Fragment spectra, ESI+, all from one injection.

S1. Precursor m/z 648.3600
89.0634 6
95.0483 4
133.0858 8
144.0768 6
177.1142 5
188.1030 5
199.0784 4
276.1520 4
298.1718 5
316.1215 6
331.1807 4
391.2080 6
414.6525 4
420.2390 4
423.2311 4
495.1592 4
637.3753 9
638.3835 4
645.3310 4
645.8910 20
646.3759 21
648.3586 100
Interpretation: Low-mass fragments fit 144.0768 C5H10N3O2+, 133.0858 C6H13O3+. Possible markers: 133.0858 (polyethylene glycol unit). tR 3.5 min.

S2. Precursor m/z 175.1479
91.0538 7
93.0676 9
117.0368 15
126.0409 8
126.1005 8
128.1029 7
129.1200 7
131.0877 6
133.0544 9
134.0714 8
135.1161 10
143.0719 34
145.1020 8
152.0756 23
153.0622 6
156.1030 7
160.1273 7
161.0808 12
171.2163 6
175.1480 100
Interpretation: Composition C13H19+; not identified further. This scan alone may not settle the call. tR 3.7 min.

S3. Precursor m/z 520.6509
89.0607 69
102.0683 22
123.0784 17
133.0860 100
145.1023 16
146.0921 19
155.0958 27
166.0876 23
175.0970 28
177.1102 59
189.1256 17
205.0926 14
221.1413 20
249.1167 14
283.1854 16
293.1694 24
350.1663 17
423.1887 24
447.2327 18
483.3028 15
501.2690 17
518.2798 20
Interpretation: Low-mass fragments fit 146.0921 C5H12N3O2+, 133.0860 C6H13O3+. Possible markers: 133.0860 (polyethylene glycol unit). tR 3.7 min.

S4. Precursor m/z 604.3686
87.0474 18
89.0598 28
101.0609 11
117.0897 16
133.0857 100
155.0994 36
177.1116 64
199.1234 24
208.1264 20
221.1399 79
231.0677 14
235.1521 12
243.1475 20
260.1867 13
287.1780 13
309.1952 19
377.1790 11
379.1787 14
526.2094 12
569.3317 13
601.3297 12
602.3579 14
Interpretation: Composition C30H54NO11+; not identified further. This scan alone may not settle the call. tR 3.5 min.

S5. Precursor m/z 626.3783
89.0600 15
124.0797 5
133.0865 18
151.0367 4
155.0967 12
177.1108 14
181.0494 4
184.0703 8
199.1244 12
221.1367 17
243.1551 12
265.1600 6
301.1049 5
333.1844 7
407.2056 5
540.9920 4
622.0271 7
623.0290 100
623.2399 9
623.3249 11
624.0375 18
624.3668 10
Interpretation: Low-mass fragments fit 133.0865 C6H13O3+, 89.0600 C4H9O2+. Possible markers: 133.0865 (polyethylene glycol unit), 89.0600 (polyethylene glycol unit). tR 3.5 min.

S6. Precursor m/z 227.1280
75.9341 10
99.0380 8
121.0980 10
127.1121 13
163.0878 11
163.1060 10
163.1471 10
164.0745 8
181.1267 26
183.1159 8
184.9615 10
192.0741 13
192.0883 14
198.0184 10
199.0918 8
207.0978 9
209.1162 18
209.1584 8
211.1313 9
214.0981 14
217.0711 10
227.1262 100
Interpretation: Low-mass fragments fit 127.1121 C8H15O+. tR 3.5 min.

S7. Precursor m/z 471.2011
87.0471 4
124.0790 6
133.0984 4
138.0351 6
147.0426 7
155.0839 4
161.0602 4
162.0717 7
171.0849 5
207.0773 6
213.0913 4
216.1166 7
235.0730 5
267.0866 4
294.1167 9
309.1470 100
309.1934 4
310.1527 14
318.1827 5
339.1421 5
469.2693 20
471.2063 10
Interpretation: Composition C26H31O8+; not identified further. This scan alone may not settle the call. tR 3.8 min.

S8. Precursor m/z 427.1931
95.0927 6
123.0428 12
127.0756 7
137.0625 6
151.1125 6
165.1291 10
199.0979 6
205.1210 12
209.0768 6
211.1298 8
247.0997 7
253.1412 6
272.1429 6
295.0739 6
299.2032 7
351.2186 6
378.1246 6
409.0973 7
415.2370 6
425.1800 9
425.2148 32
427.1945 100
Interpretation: Tentative composition C19H32NaO9+. Another ion of the same compound would help confirm this. tR 3.7 min.

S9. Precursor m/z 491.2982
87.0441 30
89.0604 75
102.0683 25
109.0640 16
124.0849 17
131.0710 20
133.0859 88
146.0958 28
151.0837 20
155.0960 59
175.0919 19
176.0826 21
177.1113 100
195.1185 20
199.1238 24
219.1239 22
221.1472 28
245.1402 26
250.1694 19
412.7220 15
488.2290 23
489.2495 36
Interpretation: Tentative composition C26H44NaO7+. tR 3.6 min.

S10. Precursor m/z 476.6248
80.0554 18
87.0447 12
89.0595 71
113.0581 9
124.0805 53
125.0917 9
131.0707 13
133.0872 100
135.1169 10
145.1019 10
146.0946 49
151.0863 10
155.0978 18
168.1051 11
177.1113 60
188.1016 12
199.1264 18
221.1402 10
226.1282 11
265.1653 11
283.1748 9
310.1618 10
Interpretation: Low-mass fragments fit 145.1019 C11H13+, 135.1169 C10H15+, 131.0707 C6H11O3+, 89.0595 C4H9O2+, 87.0447 C4H7O2+. Possible markers: 89.0595 (polyethylene glycol unit). tR 3.6 min.

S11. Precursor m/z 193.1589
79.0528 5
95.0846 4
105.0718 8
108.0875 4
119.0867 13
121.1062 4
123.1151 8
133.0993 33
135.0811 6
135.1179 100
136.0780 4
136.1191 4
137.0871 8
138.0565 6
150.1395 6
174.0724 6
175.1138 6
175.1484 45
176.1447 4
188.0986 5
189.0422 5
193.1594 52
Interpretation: Composition C13H21O+; not identified further. This scan alone may not settle the call. tR 3.7 min.

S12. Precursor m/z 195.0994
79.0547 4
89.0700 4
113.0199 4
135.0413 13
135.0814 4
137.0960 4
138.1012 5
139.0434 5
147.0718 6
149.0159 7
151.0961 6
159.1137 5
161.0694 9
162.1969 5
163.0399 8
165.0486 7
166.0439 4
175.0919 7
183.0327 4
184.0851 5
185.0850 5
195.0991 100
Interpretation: Tentative composition C9H16NaO3+. This scan alone may not settle the call. tR 3.5 min.

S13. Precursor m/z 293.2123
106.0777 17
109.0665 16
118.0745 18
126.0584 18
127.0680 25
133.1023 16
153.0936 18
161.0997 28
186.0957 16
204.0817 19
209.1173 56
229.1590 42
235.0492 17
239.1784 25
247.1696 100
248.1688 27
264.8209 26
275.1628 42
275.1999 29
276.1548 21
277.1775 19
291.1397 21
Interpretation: Tentative composition C18H29O3+. This scan alone may not settle the call. tR 3.6 min.

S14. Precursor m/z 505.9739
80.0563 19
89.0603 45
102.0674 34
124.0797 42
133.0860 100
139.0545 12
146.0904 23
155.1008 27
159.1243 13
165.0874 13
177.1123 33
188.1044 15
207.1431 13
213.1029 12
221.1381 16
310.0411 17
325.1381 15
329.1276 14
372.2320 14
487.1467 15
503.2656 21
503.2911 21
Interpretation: Tentative composition C9H16N3NaO14P3+. tR 3.7 min.

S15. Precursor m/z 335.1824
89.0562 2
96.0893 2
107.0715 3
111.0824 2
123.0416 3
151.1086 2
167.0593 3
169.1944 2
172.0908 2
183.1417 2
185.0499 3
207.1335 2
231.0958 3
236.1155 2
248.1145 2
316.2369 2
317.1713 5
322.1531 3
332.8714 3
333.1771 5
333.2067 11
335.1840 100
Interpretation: Tentative composition C17H28NaO5+. This scan alone may not settle the call. tR 3.6 min.

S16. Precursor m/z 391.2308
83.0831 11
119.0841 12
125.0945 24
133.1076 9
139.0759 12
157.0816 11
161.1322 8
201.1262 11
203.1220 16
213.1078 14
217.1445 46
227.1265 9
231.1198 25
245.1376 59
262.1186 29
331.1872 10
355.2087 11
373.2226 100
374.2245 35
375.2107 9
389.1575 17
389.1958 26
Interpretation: Tentative composition C20H33F2O5+. This scan alone may not settle the call. tR 3.7 min.

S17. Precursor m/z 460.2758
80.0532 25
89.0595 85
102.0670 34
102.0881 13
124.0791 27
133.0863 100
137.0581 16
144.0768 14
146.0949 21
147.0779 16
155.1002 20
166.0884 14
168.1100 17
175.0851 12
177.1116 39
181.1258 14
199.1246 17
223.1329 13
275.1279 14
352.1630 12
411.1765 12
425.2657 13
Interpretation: Low-mass fragments fit 144.0768 C5H10N3O2+, 133.0863 C6H13O3+, 89.0595 C4H9O2+. Possible markers: 133.0863 (polyethylene glycol unit), 89.0595 (polyethylene glycol unit). tR 3.6 min.

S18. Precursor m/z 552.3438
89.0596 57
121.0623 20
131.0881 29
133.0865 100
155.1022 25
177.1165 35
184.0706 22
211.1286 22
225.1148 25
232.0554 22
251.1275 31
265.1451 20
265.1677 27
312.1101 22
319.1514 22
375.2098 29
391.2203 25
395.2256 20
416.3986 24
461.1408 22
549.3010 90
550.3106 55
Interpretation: Low-mass fragments fit 133.0865 C6H13O3+, 89.0596 C4H9O2+. Possible markers: 133.0865 (polyethylene glycol unit), 89.0596 (polyethylene glycol unit). tR 3.6 min.

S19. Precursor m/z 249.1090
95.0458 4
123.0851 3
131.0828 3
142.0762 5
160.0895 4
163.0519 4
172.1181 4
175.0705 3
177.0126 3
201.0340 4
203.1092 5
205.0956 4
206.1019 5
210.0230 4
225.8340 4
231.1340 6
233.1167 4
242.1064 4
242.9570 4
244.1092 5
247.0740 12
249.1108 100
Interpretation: Tentative composition C12H18NaO4+. This scan alone may not settle the call. tR 3.5 min.

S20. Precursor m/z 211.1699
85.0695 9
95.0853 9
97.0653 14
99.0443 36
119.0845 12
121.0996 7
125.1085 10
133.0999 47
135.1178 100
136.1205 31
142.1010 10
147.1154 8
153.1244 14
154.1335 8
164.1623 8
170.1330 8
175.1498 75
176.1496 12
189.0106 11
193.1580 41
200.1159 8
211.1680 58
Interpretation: Tentative composition C13H23O2+. tR 3.7 min.

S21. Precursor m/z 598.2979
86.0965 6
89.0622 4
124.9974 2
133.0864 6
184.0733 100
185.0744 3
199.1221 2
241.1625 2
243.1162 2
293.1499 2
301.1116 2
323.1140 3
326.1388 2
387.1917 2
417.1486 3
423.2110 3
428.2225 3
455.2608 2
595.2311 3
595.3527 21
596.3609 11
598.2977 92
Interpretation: Low-mass fragments fit 133.0864 C6H13O3+, 86.0965 C5H12N+. tR 3.6 min.

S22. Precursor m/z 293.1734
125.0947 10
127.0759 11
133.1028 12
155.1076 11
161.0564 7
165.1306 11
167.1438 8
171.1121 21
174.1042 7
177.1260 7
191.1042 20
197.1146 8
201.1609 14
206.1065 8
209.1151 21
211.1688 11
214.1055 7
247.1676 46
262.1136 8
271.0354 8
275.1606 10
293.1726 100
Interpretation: Neutral losses: CH2O2 to 247.1676. Low-mass fragments fit 167.1438 C11H19O+, 127.0759 C7H11O2+. tR 3.7 min.
